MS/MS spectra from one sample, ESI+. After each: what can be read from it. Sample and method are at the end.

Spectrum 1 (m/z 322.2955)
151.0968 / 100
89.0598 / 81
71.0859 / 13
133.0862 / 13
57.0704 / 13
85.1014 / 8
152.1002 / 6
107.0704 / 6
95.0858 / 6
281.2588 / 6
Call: Likely 2-[2-(2-undecoxyethoxy)ethoxy]ethanol, CCCCCCCCCCCOCCOCCOCCO or a close isomer (C17H36O4, [M+NH4]+). Retention 338 s.
Ranked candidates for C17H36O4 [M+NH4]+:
  2-[2-(2-undecoxyethoxy)ethoxy]ethanol, CCCCCCCCCCCOCCOCCOCCO: 70%
  other: 30%
Annotated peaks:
  57.0704 C4H9+
  71.0859 C5H11+
  85.1014 C6H13+
  95.0858 C7H11+
  107.0704 C4H11O3+
  151.0968 C6H15O4+

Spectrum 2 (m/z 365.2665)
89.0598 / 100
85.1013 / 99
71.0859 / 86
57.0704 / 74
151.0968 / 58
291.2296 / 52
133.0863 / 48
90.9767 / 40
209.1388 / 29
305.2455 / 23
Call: Ion C20H38NaO4+, likely [M+Na]+ of C20H38O4; structure open. This ion alone may not settle the call. Retention 341 s.
Annotated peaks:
  57.0704 C4H9+
  71.0859 C5H11+
  85.1013 C6H13+
  151.0968 C6H15O4+
  291.2296 C17H32NaO2+ loss of C3H6O2
  305.2455 C18H34NaO2+ loss of C2H4O2

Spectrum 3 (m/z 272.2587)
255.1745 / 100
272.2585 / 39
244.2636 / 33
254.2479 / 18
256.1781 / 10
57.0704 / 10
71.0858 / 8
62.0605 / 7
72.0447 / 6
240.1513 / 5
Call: Ion formula C16H34NO2+; adduct and structure open. Much of the strong signal is not assigned to this ion. Retention 343 s.

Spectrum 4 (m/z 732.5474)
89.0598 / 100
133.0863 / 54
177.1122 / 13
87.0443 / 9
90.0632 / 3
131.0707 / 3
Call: Tentatively CCCCCCCCCCCCOCCOCCOCCOCCOCCOCCOCCOCCOCCOCCOCCOCCO or a related isomer (C36H74O13, [M+NH4]+). Retention 348 s.
Ranked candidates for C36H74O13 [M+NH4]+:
  CCCCCCCCCCCCOCCOCCOCCOCCOCCOCCOCCOCCOCCOCCOCCOCCO: 52%
  other: 48%
Annotated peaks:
  87.0443 C4H7O2+
  89.0598 C4H9O2+
  133.0863 C6H13O3+
  177.1122 C8H17O4+

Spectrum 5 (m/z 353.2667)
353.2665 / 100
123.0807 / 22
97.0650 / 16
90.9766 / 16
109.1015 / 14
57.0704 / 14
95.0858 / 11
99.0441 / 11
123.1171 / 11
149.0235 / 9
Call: Fragments with one fitting formula: 123.1171 C9H15+, 123.0807 C8H11O+, 109.1015 C8H13+, 99.0441 C5H7O2+, 97.0650 C6H9O+, 95.0858 C7H11+, 57.0704 C4H9+. Retention 349 s.

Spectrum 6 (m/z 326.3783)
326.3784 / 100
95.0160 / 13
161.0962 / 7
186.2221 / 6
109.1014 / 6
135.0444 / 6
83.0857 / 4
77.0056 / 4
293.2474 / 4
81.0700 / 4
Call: Tentative composition C22H48N+. A better scan would help confirm this. Retention 346 s.

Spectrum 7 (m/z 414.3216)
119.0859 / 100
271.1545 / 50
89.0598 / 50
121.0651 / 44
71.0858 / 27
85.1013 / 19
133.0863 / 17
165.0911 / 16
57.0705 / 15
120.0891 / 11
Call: Ion C23H44NO5+, likely [M+NH4]+ of C23H40O5; structure open. Retention 349 s.
Ranked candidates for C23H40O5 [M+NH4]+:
  CCCCCCC(C)(C)c1ccc(OCCOCCOCCOCCO)cc1: 13%
  nonoxynol 4, CCCCCCCCCc1ccc(OCCOCCOCCOCCO)cc1: 10%
  other: 77%
Annotated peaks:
  57.0705 C4H9+
  71.0858 C5H11+
  85.1013 C6H13+
  119.0859 C9H11+
  121.0651 C8H9O+
  165.0911 C10H13O2+
  271.1545 C14H23O5+

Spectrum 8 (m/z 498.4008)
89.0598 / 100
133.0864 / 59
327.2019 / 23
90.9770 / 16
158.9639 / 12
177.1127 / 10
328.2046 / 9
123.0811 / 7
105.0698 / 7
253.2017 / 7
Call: Tentatively CCCCCCCCCCCOCCOCCOCCOCCOCCOCCOCCO or a related isomer (C25H52O8, [M+NH4]+). Retention 336 s.
Ranked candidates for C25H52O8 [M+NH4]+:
  CCCCCCCCCCCOCCOCCOCCOCCOCCOCCOCCO: 64%
  other: 36%
Annotated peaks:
  89.0598 C4H9O2+
  105.0698 C8H9+
  123.0811 C8H11O+
  133.0864 C6H13O3+
  177.1127 C8H17O4+
  327.2019 C14H31O8+

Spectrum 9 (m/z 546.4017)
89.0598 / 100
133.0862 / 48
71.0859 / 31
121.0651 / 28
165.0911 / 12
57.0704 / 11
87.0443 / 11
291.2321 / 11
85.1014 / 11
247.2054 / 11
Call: [M+NH4]+ of C29H52O8; best candidate, uncertain: CCCCCCCCCc1ccc(OCCOCCOCCOCCOCCOCCOCCO)cc1. Retention 350 s.
Ranked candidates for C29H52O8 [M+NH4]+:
  CCCCCCCCCc1ccc(OCCOCCOCCOCCOCCOCCOCCO)cc1: 53%
  CCCCCCC(C)(C)c1ccc(OCCOCCOCCOCCOCCOCCOCCO)cc1: 9%
  CCC(C)CCC(CC)c1ccc(OCCOCCOCCOCCOCCOCCOCCO)cc1: 4%
  other: 34%
Annotated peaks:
  57.0704 C4H9+
  71.0859 C5H11+
  85.1014 C6H13+
  87.0443 C4H7O2+
  121.0651 C8H9O+
  165.0911 C10H13O2+
  247.2054 C17H27O+
  291.2321 C19H31O2+

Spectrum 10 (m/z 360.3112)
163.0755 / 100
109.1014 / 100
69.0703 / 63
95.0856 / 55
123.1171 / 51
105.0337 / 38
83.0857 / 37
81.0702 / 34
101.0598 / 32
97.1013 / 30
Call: Ion C20H42NO4+, likely [M+NH4]+ of C20H38O4; structure open. Retention 341 s.
Annotated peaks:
  69.0703 C5H9+
  81.0702 C6H9+
  83.0857 C6H11+
  95.0856 C7H11+
  97.1013 C7H13+
  101.0598 C5H9O2+
  105.0337 C7H5O+
  109.1014 C8H13+
  123.1171 C9H15+

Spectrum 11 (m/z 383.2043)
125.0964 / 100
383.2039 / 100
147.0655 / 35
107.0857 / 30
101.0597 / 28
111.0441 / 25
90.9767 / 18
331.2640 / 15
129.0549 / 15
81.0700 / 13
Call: Fragments with one fitting formula: 147.0655 C6H11O4+, 129.0549 C6H9O3+, 125.0964 C8H13O+, 111.0441 C6H7O2+, 107.0857 C8H11+, 101.0597 C5H9O2+, 81.0700 C6H9+. Retention 346 s.

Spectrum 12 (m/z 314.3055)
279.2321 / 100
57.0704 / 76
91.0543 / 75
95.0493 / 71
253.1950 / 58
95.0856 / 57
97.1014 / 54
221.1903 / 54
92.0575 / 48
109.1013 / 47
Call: Ion formula C19H40NO2+; adduct and structure open. Retention 340 s.
Annotated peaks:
  57.0704 C4H9+
  91.0543 C7H7+
  95.0493 C6H7O+
  95.0856 C7H11+
  97.1014 C7H13+
  109.1013 C8H13+

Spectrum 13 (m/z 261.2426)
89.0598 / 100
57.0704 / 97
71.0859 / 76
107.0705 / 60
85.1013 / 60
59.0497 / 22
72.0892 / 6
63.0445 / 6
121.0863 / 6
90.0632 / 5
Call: Likely 2-(2-undecoxyethoxy)ethanol, CCCCCCCCCCCOCCOCCO or a close isomer (C15H32O3, [M+H]+). Retention 345 s.
Ranked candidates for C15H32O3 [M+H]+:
  2-(2-undecoxyethoxy)ethanol, CCCCCCCCCCCOCCOCCO: 73%
  other: 27%
Annotated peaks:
  57.0704 C4H9+
  59.0497 C3H7O+
  63.0445 C2H7O2+
  71.0859 C5H11+
  85.1013 C6H13+
  107.0705 C4H11O3+
  121.0863 C5H13O3+

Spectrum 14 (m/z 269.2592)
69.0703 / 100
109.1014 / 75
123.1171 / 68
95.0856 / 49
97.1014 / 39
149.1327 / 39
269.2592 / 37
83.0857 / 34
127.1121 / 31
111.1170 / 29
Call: Tentative composition C16H33N2O+. Retention 345 s.
Annotated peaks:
  69.0703 C5H9+
  83.0857 C6H11+
  95.0856 C7H11+
  97.1014 C7H13+
  109.1014 C8H13+
  111.1170 C8H15+
  123.1171 C9H15+
  127.1121 C8H15O+
  269.2592 C16H33N2O+ (precursor)

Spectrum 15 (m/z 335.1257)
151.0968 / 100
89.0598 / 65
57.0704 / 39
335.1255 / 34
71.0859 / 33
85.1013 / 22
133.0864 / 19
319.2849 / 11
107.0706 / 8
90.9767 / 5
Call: Ion formula C19H20NaO4+; adduct and structure open. This ion alone may not settle the call. Retention 343 s.
Annotated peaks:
  57.0704 C4H9+
  71.0859 C5H11+
  85.1013 C6H13+
  107.0706 C4H11O3+
  335.1255 C19H20NaO4+ (precursor)

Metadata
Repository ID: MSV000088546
